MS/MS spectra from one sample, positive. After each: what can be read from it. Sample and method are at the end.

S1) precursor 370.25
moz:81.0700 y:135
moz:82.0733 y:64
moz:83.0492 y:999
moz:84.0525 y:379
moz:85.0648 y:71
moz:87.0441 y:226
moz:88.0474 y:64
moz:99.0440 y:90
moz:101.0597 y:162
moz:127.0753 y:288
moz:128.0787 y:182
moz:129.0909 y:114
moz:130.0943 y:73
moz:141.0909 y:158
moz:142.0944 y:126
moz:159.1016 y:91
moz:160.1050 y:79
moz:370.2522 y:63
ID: Likely formula C17H36O8 ([M+H]+, ion C17H37O8+). What was isolated is the M+1 isotope of that ion. Retention time: 288 s.

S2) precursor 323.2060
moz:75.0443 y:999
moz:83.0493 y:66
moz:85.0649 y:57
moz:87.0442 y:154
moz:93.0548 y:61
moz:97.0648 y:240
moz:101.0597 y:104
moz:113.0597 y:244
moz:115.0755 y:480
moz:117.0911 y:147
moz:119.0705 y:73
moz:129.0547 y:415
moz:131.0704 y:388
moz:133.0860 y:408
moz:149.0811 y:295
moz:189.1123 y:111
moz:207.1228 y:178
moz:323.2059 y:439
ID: Small ions: 133.0860 C6H13O3+, 131.0704 C6H11O3+, 119.0705 C5H11O3+, 117.0911 C6H13O2+, 115.0755 C6H11O2+, 113.0597 C6H9O2+, 97.0648 C6H9O+, 93.0548 C3H9O3+, 87.0442 C4H7O2+, 85.0649 C5H9O+, 83.0493 C5H7O+, 75.0443 C3H7O2+. No confident formula. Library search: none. Retention time: 292 s.

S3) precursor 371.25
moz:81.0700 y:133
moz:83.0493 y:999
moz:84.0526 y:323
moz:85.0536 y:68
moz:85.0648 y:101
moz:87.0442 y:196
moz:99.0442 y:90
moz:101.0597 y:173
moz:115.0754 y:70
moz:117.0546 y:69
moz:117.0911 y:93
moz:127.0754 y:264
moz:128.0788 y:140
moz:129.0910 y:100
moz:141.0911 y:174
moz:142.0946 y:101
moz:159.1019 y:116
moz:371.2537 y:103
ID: Small ions: 159.1019 C8H15O3+, 141.0911 C8H13O2+, 129.0910 C7H13O2+, 127.0754 C7H11O2+, 117.0911 C6H13O2+, 117.0546 C5H9O3+, 115.0754 C6H11O2+, 101.0597 C5H9O2+, 99.0442 C5H7O2+, 87.0442 C4H7O2+, 85.0648 C5H9O+, 83.0493 C5H7O+, 81.0700 C6H9+. No confident formula. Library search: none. Retention time: 294 s.

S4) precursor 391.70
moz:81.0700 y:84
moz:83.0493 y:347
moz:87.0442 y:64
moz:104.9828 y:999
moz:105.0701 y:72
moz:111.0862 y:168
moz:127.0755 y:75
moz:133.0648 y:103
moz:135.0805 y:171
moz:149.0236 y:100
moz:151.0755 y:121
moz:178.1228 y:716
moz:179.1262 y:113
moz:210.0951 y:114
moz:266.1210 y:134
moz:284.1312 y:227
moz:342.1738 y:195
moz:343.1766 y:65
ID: Small ions: 135.0805 C9H11O+, 127.0755 C7H11O2+, 105.0701 C8H9+, 87.0442 C4H7O2+, 83.0493 C5H7O+, 81.0700 C6H9+. No confident formula. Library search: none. Retention time: 296 s.

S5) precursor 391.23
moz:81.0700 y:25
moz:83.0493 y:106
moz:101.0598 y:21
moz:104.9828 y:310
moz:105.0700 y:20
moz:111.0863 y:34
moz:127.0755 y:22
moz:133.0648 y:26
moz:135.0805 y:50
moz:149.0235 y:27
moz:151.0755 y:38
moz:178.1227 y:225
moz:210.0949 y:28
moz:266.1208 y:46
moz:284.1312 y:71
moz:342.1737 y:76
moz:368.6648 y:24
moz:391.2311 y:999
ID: Small ions: 135.0805 C9H11O+, 127.0755 C7H11O2+, 105.0700 C8H9+, 101.0598 C5H9O2+, 83.0493 C5H7O+, 81.0700 C6H9+. No confident formula. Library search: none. Retention time: 299 s.

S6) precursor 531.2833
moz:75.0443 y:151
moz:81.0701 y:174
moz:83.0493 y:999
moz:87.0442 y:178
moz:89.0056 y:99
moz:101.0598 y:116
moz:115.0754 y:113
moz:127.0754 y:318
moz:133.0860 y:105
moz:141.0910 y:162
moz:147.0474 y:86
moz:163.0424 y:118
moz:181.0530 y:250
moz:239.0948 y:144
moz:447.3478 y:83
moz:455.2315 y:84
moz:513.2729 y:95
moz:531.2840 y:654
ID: Small ions: 141.0910 C8H13O2+, 133.0860 C6H13O3+, 127.0754 C7H11O2+, 115.0754 C6H11O2+, 101.0598 C5H9O2+, 87.0442 C4H7O2+, 83.0493 C5H7O+, 81.0701 C6H9+, 75.0443 C3H7O2+. No confident formula. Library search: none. Retention time: 300 s.

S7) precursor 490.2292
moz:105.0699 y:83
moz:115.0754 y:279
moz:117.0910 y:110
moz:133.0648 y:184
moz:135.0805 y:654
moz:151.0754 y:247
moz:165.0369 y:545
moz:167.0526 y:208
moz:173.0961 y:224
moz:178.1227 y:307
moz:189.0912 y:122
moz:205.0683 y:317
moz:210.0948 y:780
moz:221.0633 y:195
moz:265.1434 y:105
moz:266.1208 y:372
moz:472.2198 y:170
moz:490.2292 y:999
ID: Small ions: 117.0910 C6H13O2+, 115.0754 C6H11O2+, 105.0699 C8H9+. No confident formula. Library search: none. Retention time: 300 s.

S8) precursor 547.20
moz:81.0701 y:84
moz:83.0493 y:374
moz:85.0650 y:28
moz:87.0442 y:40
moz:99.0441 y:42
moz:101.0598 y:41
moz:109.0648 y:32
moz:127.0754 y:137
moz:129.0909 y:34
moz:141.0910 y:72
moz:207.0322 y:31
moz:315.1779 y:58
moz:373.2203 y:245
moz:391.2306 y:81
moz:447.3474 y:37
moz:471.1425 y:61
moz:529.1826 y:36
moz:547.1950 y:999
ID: Small ions: 141.0910 C8H13O2+, 127.0754 C7H11O2+, 101.0598 C5H9O2+, 99.0441 C5H7O2+, 87.0442 C4H7O2+, 85.0650 C5H9O+, 83.0493 C5H7O+, 81.0701 C6H9+. No confident formula. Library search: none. Retention time: 303 s.

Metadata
Source given for the study: environmental samples
Instrument: Q Exactive
Preparation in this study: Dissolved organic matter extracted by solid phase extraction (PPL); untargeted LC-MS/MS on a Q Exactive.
Run details: setting: coral reef incubation experiment; material: coral reef dissolved organic matter (PPL extract); extract: solid phase extraction PPL
Title: Coral reef DOM - REACTOME Hawaii 2017
Keywords: Coral, Incubation, Marine DOM
Accession: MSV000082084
